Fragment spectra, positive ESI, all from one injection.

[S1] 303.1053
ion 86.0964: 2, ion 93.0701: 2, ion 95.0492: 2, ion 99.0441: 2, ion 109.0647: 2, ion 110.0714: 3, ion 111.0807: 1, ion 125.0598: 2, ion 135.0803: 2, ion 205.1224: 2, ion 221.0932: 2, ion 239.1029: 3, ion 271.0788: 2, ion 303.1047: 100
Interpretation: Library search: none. No formula scored well. Losses from the precursor: CH4O to 271.0788. Fragments with one fitting formula: 125.0598 C7H9O2+, 111.0807 C7H11O+, 110.0714 C5H8N3+, 109.0647 C7H9O+, 99.0441 C5H7O2+, 95.0492 C6H7O+, 93.0701 C7H9+, 86.0964 C5H12N+. Possible markers: 110.0714 (histidine immonium), 86.0964 (leucine or isoleucine immonium). RT = 80 s

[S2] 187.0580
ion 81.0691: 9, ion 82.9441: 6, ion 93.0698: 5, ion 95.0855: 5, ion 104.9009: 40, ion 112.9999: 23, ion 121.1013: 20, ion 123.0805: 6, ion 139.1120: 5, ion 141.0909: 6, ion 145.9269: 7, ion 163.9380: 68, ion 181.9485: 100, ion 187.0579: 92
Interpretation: Ion formula probably C6H12NaO5+. Much of the strong signal is not assigned to this ion. RT = 43 s

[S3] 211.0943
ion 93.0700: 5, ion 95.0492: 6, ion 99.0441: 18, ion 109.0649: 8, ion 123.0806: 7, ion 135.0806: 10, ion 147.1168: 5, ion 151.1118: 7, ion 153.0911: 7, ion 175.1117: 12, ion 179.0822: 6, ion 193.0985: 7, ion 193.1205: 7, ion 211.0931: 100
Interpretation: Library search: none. No formula scored well. Fragments with one fitting formula: 99.0441 C5H7O2+. RT = 67 s

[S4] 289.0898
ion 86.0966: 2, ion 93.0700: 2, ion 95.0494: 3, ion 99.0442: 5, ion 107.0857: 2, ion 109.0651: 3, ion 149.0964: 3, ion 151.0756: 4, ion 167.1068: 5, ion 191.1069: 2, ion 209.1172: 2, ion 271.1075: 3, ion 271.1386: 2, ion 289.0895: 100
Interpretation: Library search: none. No formula scored well. Fragments with one fitting formula: 151.0756 C9H11O2+, 109.0651 C7H9O+, 107.0857 C8H11+, 99.0442 C5H7O2+, 95.0494 C6H7O+, 93.0700 C7H9+, 86.0966 C5H12N+. Possible markers: 86.0966 (leucine or isoleucine immonium). RT = 71 s

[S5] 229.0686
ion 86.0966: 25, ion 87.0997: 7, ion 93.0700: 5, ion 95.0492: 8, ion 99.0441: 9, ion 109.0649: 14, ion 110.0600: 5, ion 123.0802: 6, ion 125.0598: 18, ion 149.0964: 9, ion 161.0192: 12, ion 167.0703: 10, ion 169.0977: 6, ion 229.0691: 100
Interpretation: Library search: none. No formula scored well. Fragments with one fitting formula: 110.0600 C6H8NO+, 99.0441 C5H7O2+. RT = 79 s

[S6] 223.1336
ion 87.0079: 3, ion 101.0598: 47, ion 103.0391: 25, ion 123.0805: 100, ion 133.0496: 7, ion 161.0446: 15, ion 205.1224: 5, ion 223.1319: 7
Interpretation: Ion C13H19O3+, likely [M+H]+ of C13H18O3; structure open. A better scan would help confirm this. RT = 40 s.
Assigned peaks: 223.1319 C13H19O3+ precursor; 205.1224 C13H17O2+ (loss of H2O); 103.0391 C4H7O3+; 101.0598 C5H9O2+

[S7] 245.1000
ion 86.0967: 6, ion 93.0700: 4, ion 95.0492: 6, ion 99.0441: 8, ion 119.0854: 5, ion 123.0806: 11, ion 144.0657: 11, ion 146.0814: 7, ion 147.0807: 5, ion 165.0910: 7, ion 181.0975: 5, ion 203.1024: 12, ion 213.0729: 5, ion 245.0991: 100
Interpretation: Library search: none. No formula scored well. Losses from the precursor: CH4O to 213.0729. Fragments with one fitting formula: 165.0910 C10H13O2+, 119.0854 C9H11+, 99.0441 C5H7O2+, 95.0492 C6H7O+, 93.0700 C7H9+, 86.0967 C5H12N+. Possible markers: 86.0967 (leucine or isoleucine immonium). RT = 77 s

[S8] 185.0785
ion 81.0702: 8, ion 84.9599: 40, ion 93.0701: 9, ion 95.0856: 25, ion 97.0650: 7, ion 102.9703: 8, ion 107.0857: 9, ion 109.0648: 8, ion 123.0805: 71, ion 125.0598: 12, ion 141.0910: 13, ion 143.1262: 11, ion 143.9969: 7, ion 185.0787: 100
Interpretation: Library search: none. No formula scored well. RT = 75 s

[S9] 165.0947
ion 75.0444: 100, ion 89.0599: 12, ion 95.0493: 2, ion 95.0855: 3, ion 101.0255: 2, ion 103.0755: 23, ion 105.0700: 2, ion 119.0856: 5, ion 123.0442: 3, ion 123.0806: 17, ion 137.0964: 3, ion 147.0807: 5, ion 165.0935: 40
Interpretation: Ion formula probably C7H17O2S+. RT = 45 s.
Candidates for C7H17O2S [M]+, with the chance of each: CCOC(OCC)[S+](C)C (in silico), p=0.11; none of these, p=0.89
Assigned peaks: 165.0935 C7H17O2S+ precursor; 103.0755 C5H11O2+ (loss of C2H6S); 75.0444 C3H7O2+ (loss of C4H10S)

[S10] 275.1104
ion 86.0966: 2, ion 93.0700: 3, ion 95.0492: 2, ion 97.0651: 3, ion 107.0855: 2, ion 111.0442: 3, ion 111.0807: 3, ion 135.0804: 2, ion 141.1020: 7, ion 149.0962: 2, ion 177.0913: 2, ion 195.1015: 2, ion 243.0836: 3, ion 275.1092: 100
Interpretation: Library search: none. No formula scored well. Losses from the precursor: CH4O to 243.0836. Fragments with one fitting formula: 141.1020 C7H13N2O+, 111.0807 C7H11O+, 111.0442 C6H7O2+, 107.0855 C8H11+, 97.0651 C6H9O+, 95.0492 C6H7O+, 93.0700 C7H9+, 86.0966 C5H12N+. Possible markers: 86.0966 (leucine or isoleucine immonium). RT = 79 s

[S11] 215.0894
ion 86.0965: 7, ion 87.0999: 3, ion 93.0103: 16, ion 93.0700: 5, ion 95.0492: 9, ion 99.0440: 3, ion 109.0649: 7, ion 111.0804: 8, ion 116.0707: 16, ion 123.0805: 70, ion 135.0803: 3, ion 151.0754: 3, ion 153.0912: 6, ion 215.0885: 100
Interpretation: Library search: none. No formula scored well. RT = 82 s

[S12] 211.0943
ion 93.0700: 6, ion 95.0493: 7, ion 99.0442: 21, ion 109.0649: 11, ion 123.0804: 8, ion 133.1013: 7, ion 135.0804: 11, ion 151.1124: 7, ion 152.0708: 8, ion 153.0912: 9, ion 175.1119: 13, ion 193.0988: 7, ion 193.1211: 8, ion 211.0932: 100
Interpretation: Ion C9H16NaO4+, likely [M+Na]+ of C9H16O4; structure open. RT = 74 s.
Assigned peaks: 211.0932 C9H16NaO4+ precursor; 153.0912 C9H13O2+ (loss of H3NaO2); 109.0649 C7H9O+; 99.0442 C5H7O2+; 95.0493 C6H7O+; 93.0700 C7H9+

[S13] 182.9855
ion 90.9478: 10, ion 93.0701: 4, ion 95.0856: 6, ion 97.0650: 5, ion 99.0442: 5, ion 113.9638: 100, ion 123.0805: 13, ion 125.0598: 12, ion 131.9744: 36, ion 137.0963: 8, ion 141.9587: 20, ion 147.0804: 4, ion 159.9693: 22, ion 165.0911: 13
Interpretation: Likely iron adduct ion: FeC5H7N2O2+. A better scan would help confirm this. RT = 49 s

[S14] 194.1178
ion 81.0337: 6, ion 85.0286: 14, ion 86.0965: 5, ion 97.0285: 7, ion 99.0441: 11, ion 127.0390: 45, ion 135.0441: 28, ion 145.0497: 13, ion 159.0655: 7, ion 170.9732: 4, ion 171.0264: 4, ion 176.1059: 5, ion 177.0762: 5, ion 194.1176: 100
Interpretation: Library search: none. No formula scored well. Losses from the precursor: C3H9N to 135.0441. Fragments with one fitting formula: 99.0441 C5H7O2+, 97.0285 C5H5O2+, 86.0965 C5H12N+, 85.0286 C4H5O2+, 81.0337 C5H5O+. RT = 64 s

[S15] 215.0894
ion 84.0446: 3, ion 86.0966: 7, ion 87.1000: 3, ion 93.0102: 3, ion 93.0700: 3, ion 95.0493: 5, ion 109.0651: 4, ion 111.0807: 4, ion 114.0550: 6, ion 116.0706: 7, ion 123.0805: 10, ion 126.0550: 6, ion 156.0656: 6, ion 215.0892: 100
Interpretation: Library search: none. No formula scored well. Fragments with one fitting formula: 156.0656 C7H10NO3+, 84.0446 C4H6NO+. Possible markers: 84.0446 (glutamate or glutamine fragment). RT = 64 s

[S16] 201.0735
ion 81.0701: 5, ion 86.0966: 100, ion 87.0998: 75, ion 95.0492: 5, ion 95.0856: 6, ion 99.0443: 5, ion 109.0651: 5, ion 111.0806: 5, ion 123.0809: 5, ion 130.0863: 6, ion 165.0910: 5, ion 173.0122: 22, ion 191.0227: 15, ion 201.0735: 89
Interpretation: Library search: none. No formula scored well. RT = 82 s

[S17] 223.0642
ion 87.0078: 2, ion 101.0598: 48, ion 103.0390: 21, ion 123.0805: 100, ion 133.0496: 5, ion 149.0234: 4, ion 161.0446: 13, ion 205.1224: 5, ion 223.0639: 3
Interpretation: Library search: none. No formula scored well. Fragments with one fitting formula: 161.0446 C6H9O5+, 133.0496 C5H9O4+, 103.0390 C4H7O3+, 101.0598 C5H9O2+. RT = 42 s

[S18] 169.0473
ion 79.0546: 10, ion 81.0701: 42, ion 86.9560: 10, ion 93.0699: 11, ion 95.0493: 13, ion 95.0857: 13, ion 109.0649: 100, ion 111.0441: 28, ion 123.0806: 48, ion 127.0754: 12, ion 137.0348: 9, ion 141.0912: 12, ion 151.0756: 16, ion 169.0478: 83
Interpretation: Ion formula probably C6H10NaO4+. RT = 79 s

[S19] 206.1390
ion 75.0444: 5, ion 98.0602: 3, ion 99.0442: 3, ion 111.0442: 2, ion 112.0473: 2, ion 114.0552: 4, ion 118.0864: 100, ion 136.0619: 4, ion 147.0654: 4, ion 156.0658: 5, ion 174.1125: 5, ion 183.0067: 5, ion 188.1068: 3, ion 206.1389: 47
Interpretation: Ion C9H20NO4+, likely [M+H]+ of C9H19NO4; structure open. RT = 66 s.
Assigned peaks: 206.1389 C9H20NO4+ precursor; 174.1125 C8H16NO3+ (loss of CH4O); 147.0654 C6H11O4+ (loss of C3H9N); 118.0864 C5H12NO2+ (loss of C4H8O2); 75.0444 C3H7O2+

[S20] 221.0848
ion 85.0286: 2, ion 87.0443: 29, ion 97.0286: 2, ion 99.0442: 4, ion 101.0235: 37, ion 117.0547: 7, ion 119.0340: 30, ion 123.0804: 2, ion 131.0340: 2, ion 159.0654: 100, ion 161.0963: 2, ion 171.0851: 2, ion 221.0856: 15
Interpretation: Ion C9H17O4S+, likely [M]+ of C9H17O4S; structure open. RT = 61 s.
Candidates for C9H17O4S [M]+, with the chance of each: COC(=O)CC(=O)OCCC[S+](C)C (in silico), p=0.12; none of these, p=0.88
Assigned peaks: 221.0856 C9H17O4S+ precursor; 159.0654 C7H11O4+ (loss of C2H6S); 119.0340 C4H7O4+; 117.0547 C5H9O3+; 101.0235 C4H5O3+; 99.0442 C5H7O2+; 87.0443 C4H7O2+

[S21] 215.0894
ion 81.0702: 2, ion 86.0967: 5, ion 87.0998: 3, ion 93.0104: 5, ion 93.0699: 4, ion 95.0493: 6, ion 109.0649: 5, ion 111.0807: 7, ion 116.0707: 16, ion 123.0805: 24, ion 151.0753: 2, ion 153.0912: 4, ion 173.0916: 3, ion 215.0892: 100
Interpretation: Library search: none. No formula scored well. Fragments with one fitting formula: 173.0916 C7H13N2O3+. RT = 70 s

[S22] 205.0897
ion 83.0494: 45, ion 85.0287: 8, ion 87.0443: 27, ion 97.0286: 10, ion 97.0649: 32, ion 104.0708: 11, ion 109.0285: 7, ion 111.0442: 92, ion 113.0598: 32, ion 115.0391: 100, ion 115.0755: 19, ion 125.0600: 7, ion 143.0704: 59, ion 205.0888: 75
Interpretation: Ion formula probably C9H17O3S+. RT = 61 s.
Candidates for C9H17O3S [M]+, with the chance of each: COC(=O)CCC(=O)CC[S+](C)C (in silico), p=0.14; none of these, p=0.86
Assigned peaks: 205.0888 C9H17O3S+ precursor; 143.0704 C7H11O3+ (loss of C2H6S); 125.0600 C7H9O2+ (loss of C2H8OS); 115.0755 C6H11O2+ (loss of C3H6OS); 115.0391 C5H7O3+ (loss of C4H10S); 113.0598 C6H9O2+ (loss of C3H8OS); 111.0442 C6H7O2+ (loss of C3H10OS); 109.0285 C6H5O2+ (loss of C3H12OS); 97.0649 C6H9O+; 97.0286 C5H5O2+; 87.0443 C4H7O2+; 85.0287 C4H5O2+; 83.0494 C5H7O+

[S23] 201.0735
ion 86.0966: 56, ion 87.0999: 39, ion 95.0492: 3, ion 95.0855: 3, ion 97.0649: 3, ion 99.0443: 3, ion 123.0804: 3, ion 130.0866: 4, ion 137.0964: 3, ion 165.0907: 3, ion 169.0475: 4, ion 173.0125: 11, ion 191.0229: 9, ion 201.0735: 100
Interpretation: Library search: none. No formula scored well. RT = 76 s

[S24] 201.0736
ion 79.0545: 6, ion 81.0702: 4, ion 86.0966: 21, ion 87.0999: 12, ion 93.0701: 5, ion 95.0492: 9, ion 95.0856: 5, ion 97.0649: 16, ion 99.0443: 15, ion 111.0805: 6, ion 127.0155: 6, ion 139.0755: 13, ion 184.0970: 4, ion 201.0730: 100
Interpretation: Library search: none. No formula scored well. RT = 62 s

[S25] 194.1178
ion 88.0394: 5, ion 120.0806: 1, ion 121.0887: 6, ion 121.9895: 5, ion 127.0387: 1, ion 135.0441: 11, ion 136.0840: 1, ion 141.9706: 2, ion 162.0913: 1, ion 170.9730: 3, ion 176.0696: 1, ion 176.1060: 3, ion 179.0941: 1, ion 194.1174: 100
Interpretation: Ion C11H16NO2+, likely [M+H]+ of C11H15NO2; structure open. RT = 81 s.
Assigned peaks: 194.1174 C11H16NO2+ precursor; 162.0913 C10H12NO+ (loss of CH4O); 135.0441 C8H7O2+ (loss of C3H9N); 120.0806 C8H10N+ (loss of C3H6O2); 88.0394 C3H6NO2+

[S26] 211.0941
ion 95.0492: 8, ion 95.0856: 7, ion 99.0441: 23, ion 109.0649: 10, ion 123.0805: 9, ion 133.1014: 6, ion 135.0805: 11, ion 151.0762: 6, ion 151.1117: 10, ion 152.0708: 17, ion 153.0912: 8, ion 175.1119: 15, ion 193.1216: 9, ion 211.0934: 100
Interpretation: Ion C9H16NaO4+, likely [M+Na]+ of C9H16O4; structure open. RT = 80 s.
Assigned peaks: 211.0934 C9H16NaO4+ precursor; 153.0912 C9H13O2+ (loss of H3NaO2); 151.0762 C9H11O2+ (loss of H5NaO2); 109.0649 C7H9O+; 99.0441 C5H7O2+; 95.0856 C7H11+; 95.0492 C6H7O+

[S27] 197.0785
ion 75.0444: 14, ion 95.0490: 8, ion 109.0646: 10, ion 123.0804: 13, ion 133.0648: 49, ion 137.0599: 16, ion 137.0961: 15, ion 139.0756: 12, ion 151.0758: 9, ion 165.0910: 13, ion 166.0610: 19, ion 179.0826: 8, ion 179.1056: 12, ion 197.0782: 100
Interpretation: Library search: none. No formula scored well. Fragments with one fitting formula: 75.0444 C3H7O2+. RT = 81 s

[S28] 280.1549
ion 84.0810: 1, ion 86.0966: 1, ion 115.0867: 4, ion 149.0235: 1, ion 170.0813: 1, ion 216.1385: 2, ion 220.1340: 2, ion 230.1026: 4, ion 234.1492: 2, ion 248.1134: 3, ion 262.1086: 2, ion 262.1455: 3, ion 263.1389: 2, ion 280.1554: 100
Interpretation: Ion formula probably C15H22NO4+. RT = 78 s.
Assigned peaks: 280.1554 C15H22NO4+ precursor; 234.1492 C14H20NO2+ (loss of CH2O2); 220.1340 C13H18NO2+ (loss of C2H4O2); 216.1385 C14H18NO+ (loss of CH2O2 + H2O); 170.0813 C8H12NO3+; 149.0235 C8H5O3+; 86.0966 C5H12N+; 84.0810 C5H10N+

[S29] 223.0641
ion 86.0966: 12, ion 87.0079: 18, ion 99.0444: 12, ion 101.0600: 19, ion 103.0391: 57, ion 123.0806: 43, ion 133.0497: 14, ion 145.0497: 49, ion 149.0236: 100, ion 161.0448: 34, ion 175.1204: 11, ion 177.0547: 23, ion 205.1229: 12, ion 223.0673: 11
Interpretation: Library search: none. No formula scored well. Fragments with one fitting formula: 161.0448 C6H9O5+, 145.0497 C6H9O4+, 133.0497 C5H9O4+, 103.0391 C4H7O3+, 101.0600 C5H9O2+, 99.0444 C5H7O2+, 87.0079 C3H3O3+. RT = 54 s

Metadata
Source given for the study: environmental samples
Instrument: Q Exactive
Preparation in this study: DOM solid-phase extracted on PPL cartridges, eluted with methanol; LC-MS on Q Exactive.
Sample: extract: PPL solid-phase extraction, methanol; setting: water depth 10 m; material: seawater dissolved organic matter (PPL extract)
Project: DOM - Patagonia Fjord
